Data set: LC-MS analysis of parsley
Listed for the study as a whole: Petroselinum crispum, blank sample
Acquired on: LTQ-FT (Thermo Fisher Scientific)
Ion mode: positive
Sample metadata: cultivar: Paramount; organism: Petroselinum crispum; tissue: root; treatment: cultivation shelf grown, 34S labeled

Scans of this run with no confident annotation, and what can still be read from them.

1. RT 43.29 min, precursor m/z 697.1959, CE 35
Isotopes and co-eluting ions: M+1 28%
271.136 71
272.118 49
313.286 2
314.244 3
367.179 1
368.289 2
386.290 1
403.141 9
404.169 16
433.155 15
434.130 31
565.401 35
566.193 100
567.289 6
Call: Tentative composition C31H37O18+. A better scan would help confirm this.

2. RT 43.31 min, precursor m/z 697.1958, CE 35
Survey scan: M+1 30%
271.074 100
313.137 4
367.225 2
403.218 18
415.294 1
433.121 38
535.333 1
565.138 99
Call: Tentative composition C31H37O18+. A better scan would help confirm this.

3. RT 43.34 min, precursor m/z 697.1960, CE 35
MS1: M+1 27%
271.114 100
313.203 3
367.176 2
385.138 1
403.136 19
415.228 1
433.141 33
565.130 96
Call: Tentative composition C31H37O18+. A better scan would help confirm this.
